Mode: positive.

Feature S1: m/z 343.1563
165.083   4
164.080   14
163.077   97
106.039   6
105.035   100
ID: Tentatively Di(propylene glycol) dibenzoate, CC(COCC(C)OC(=O)c1ccccc1)OC(=O)c1ccccc1 (C20H22O5, [M+H]+). Likely class: Benzene and substituted derivatives. Confidence 0.61. It comes off at 9.1 min.
Ranked candidates for C20H22O5 [M+H]+: Di(propylene glycol) dibenzoate, CC(COCC(C)OC(=O)c1ccccc1)OC(=O)c1ccccc1: 61% | 2-(2-benzoyloxypropoxy)propyl benzoate, CC(COC(=O)c1ccccc1)OCC(C)OC(=O)c1ccccc1: 11% | 3-(3-benzoyloxypropoxy)propyl benzoate, O=C(OCCCOCCCOC(=O)c1ccccc1)c1ccccc1: 10% | 2-(1-benzoyloxypropan-2-yloxy)propyl benzoate, CC(COC(=O)c1ccccc1)OC(C)COC(=O)c1ccccc1: 9% | not listed: 9%
Assigned peaks: 163.077 = C10H11O2+ | 105.035 = C7H5O+

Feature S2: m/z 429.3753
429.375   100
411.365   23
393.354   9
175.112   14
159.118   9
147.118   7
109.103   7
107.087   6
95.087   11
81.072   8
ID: [M+H]+ of C29H48O2; a weak lead is CCC(CCC(C)C1CCC2C3C(=O)C=C4CC(O)CCC4(C)C3CCC12C)C(C)C or something close to it. Likely class: Steroids and steroid derivatives. Confidence 0.51. It comes off at 9.4 min.
Ranked candidates for C29H48O2 [M+H]+: CCC(CCC(C)C1CCC2C3C(=O)C=C4CC(O)CCC4(C)C3CCC12C)C(C)C: 24% | 6alpha-hydroxystigmast-4-en-3-one, CCC(CCC(C)C1CCC2C3CC(O)C4=CC(=O)CCC4(C)C3CCC12C)C(C)C: 10% | CCC(CCC(C)C1CCC2C3C(C=O)=C4CC(O)CCC4(C)C3CCC12C)C(C)C: 5% | not listed: 61%
Assigned peaks: 429.375 = C29H49O2+ (precursor) | 411.365 = C29H47O+ loss of H2O | 393.354 = C29H45+ loss of 2 H2O | 175.112 = C12H15O+ | 159.118 = C12H15+ | 147.118 = C11H15+ | 109.103 = C8H13+ | 107.087 = C8H11+ | 95.087 = C7H11+ | 81.072 = C6H9+

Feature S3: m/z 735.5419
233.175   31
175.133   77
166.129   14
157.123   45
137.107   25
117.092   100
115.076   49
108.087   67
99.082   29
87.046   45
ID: Best ion formula, uncertain: C42H76N2O6P+. This scan alone may not settle the call. Confidence 0.84. It comes off at 9.4 min.
Assigned peaks: 175.133 = C9H19O3+ | 157.123 = C9H17O2+ | 137.107 = C8H13N2+ | 117.092 = C6H13O2+ | 115.076 = C6H11O2+ | 99.082 = C6H11O+ | 87.046 = C4H7O2+

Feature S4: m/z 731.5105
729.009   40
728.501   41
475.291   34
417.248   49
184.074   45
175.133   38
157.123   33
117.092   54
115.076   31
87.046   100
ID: Fragments with one fitting formula: 87.046 C4H7O2+. No confident formula. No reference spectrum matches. It comes off at 9.5 min.

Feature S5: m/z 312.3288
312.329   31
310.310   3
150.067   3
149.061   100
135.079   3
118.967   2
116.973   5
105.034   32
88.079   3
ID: Composition C20H42NO+; not identified further. This scan alone may not settle the call. Much of the strong signal is not assigned to this ion. It comes off at 8.9 min.

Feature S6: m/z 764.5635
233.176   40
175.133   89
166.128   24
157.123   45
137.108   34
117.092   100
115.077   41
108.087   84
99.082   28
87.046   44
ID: Best ion formula, uncertain: C44H79NO7P+. This scan alone may not settle the call. Confidence 0.67. It comes off at 9.6 min.
Assigned peaks: 233.176 = C12H25O4+ | 175.133 = C9H19O3+ | 157.123 = C9H17O2+ | 117.092 = C6H13O2+ | 115.077 = C6H11O2+ | 99.082 = C6H11O+ | 87.046 = C4H7O2+

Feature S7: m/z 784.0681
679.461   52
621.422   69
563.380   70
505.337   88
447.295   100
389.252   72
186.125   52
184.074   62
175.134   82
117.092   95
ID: No confident formula. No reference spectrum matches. It comes off at 9.6 min.

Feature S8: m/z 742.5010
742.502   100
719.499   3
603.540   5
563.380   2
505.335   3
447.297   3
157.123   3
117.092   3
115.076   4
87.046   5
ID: Fragments with one fitting formula: 87.046 C4H7O2+. Formula candidates: C40H73NO9P+ (score 0.21, explains 86%). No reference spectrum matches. It comes off at 9.6 min.

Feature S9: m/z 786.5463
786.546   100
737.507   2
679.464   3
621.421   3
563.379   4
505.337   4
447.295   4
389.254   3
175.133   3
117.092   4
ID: Best ion formula, uncertain: C44H78NNaO7P+. This ion alone may not settle the call. Confidence 0.77. It comes off at 9.6 min.
Assigned peaks: 786.546 = C44H78NNaO7P+ (precursor) | 621.421 = C34H63NaO6P+ | 175.133 = C9H19O3+ | 117.092 = C6H13O2+

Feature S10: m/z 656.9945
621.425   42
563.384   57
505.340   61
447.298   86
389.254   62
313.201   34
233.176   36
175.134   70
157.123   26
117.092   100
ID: No confident formula. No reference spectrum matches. It comes off at 8.8 min.

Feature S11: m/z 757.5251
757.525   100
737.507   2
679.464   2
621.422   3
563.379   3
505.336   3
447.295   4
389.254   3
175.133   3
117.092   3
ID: Best ion formula, uncertain: C42H75N2NaO6P+. This ion alone may not settle the call. Confidence 0.87. It comes off at 9.5 min.
Assigned peaks: 757.525 = C42H75N2NaO6P+ (precursor) | 175.133 = C9H19O3+ | 117.092 = C6H13O2+

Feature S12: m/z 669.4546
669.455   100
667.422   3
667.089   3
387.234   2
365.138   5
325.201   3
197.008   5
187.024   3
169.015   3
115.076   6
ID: Formula candidates: C37H66O8P+ (score 0.09, explains 89%). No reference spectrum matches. It comes off at 8.9 min.

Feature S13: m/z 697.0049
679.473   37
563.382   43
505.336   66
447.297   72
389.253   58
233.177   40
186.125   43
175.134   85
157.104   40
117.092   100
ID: No confident formula. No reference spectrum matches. It comes off at 9.0 min.

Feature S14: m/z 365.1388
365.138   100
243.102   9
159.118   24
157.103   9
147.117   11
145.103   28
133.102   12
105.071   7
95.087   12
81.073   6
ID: Best ion formula, uncertain: C22H21O5+. Confidence 0.68. It comes off at 8.7 min.
Assigned peaks: 365.138 = C22H21O5+ (precursor) | 243.102 = C15H15O3+ | 159.118 = C12H15+ | 157.103 = C12H13+ | 147.117 = C11H15+ | 145.103 = C11H13+ | 133.102 = C10H13+ | 105.071 = C8H9+ | 95.087 = C7H11+

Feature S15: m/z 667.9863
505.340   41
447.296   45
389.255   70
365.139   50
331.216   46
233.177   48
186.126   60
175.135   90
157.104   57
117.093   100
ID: Fragments with one fitting formula: 117.093 C6H13O2+. No confident formula. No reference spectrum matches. It comes off at 8.8 min.

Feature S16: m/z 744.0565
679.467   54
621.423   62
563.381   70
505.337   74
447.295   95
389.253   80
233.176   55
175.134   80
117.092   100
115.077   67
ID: No confident formula. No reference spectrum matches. It comes off at 9.5 min.

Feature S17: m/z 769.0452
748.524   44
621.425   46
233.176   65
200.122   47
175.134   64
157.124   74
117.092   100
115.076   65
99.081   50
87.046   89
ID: Fragments with one fitting formula: 157.124 C9H17O2+, 87.046 C4H7O2+. No confident formula. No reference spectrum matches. It comes off at 9.7 min.

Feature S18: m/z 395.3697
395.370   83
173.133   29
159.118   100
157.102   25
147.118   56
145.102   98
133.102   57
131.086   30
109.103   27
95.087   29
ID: Best ion formula, uncertain: C29H47+. Likely class: Steroids and steroid derivatives. Confidence 0.88. It comes off at 9.2 min.
Ranked candidates: Ikshusterol, CCC(CCC(C)C1CCC2C3C(O)C=C4CC(O)CCC4(C)C3CCC12C)C(C)C as [M+H-2H2O]+: 19% | Stigmast-4-ene-3,6-diol, CCC(CCC(C)C1CCC2C3CC(O)C4=CC(O)CCC4(C)C3CCC12C)C(C)C as [M+H-2H2O]+: 4% | CCC(CCC(C)C1CCC2C3C=CC4=CC=CCC4(C)C3CCC12C)C(C)C as [M+H]+: 4% | not listed: 73%
Assigned peaks: 395.370 = C29H47+ (precursor) | 173.133 = C13H17+ | 159.118 = C12H15+ | 157.102 = C12H13+ | 147.118 = C11H15+ | 145.102 = C11H13+ | 133.102 = C10H13+ | 131.086 = C10H11+ | 109.103 = C8H13+ | 95.087 = C7H11+

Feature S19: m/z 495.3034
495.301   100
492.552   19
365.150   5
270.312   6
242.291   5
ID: Composition C29H45NaO3P+; not identified further. This ion alone may not settle the call. It comes off at 9.3 min.

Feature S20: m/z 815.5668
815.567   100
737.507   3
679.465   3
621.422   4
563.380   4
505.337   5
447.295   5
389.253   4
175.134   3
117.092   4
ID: Best ion formula, uncertain: C46H81NaO8P+. This ion alone may not settle the call. Confidence 0.82. It comes off at 9.9 min.
Assigned peaks: 815.567 = C46H81NaO8P+ (precursor) | 737.507 = C40H75NaO8P+ loss of C6H6 | 563.380 = C31H57NaO5P+ | 175.134 = C9H19O3+ | 117.092 = C6H13O2+

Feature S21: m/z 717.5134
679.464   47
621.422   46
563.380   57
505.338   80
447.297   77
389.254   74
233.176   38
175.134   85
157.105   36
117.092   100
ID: No confident formula. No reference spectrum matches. It comes off at 9.2 min.

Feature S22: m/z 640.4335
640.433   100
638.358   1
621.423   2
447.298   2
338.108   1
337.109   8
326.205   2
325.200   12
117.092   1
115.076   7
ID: Formula candidates: C35H63NO7P+ (score 0.19, explains 92%). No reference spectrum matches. It comes off at 8.7 min.

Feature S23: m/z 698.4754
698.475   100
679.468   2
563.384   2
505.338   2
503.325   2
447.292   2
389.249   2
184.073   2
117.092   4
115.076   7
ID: Tentatively the lipid PC 30:4 (C38H68NO8P, [M+H]+). This scan alone may not settle the call. Confidence 0.67. It comes off at 9.1 min.
Assigned peaks: 698.475 = C38H69NO8P+ (precursor) | 563.384 = C33H56O5P+ | 184.073 = C5H15NO4P+ | 117.092 = C6H13O2+ | 115.076 = C6H11O2+

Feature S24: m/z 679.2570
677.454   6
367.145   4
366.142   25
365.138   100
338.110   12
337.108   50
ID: Formula candidates: C33H43O15+ (score 0.25, explains 85%); C40H39O10+ (score 0.09, explains 85%). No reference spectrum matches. It comes off at 8.8 min.

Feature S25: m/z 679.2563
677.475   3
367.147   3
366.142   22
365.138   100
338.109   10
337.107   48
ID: Formula candidates: C33H43O15+ (score 0.23, explains 94%); C31H44NaO15+ (score 0.10, explains 94%); C28H43N2O17+ (score 0.09, explains 94%). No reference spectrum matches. It comes off at 9.4 min.

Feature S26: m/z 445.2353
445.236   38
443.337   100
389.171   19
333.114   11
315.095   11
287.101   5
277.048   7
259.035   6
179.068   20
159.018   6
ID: Best ion formula, uncertain: C20H39NaO7P+. It comes off at 9.7 min.

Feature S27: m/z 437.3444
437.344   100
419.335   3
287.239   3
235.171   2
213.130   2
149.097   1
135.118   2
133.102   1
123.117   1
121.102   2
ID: Best ion formula, uncertain: C30H45O2+. Confidence 0.52. It comes off at 8.9 min.
Assigned peaks: 437.344 = C30H45O2+ (precursor) | 419.335 = C30H43O+ loss of H2O | 287.239 = C20H31O+ | 235.171 = C15H23O2+ | 213.130 = C15H17O+ | 149.097 = C10H13O+ | 135.118 = C10H15+ | 133.102 = C10H13+ | 123.117 = C9H15+ | 121.102 = C9H13+

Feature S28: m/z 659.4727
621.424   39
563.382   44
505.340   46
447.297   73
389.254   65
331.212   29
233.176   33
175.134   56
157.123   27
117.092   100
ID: Formula candidates: C36H67O10+ (score 0.30, explains 87%). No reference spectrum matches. It comes off at 8.8 min.

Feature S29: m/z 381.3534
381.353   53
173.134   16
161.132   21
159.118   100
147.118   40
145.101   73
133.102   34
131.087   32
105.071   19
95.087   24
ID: C28H45+; most likely C28H48O2 as [M+H-2H2O]+. No structure assigned. Confidence 0.72. It comes off at 9.0 min.
Assigned peaks: 381.353 = C28H45+ (precursor) | 173.134 = C13H17+ | 161.132 = C12H17+ | 159.118 = C12H15+ | 147.118 = C11H15+ | 145.101 = C11H13+ | 133.102 = C10H13+ | 131.087 = C10H11+ | 105.071 = C8H9+ | 95.087 = C7H11+

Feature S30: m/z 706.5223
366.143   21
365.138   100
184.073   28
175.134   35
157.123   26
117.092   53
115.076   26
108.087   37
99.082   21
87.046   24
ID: Fragments with one fitting formula: 87.046 C4H7O2+. No confident formula. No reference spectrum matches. It comes off at 9.2 min.

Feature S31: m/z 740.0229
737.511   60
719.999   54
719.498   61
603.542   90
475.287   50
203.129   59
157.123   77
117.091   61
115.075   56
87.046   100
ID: Fragments with one fitting formula: 87.046 C4H7O2+. No confident formula. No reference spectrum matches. It comes off at 9.6 min.

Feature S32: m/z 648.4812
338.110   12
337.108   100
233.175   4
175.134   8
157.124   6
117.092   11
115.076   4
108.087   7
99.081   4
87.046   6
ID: Fragments with one fitting formula: 157.124 C9H17O2+, 87.046 C4H7O2+. No confident formula. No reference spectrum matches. It comes off at 8.8 min.

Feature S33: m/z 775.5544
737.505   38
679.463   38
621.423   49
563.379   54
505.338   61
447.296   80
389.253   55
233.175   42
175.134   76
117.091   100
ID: No confident formula. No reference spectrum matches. It comes off at 9.6 min.

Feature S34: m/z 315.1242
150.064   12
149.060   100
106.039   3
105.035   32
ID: Likely Diethylene glycol dibenzoate, O=C(OCCOCCOC(=O)c1ccccc1)c1ccccc1 or a close isomer (C18H18O5, [M+H]+). Confidence 0.89. It comes off at 9.8 min.
Ranked candidates for C18H18O5 [M+H]+: Diethylene glycol dibenzoate, O=C(OCCOCCOC(=O)c1ccccc1)c1ccccc1: 45% | not listed: 55%
Assigned peaks: 149.060 = C9H9O2+ | 105.035 = C7H5O+

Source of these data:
Organism or sample type: Homo sapiens
MS platform: maXis
Study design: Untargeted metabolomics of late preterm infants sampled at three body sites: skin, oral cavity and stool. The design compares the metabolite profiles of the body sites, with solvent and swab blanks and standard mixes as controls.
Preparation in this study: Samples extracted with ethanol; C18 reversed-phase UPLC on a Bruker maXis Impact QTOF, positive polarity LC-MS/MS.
Run details: method: C18 RP-UPLC maXis Impact positive mode; material: oral cavity swab; clinical group: healthy late preterm infant
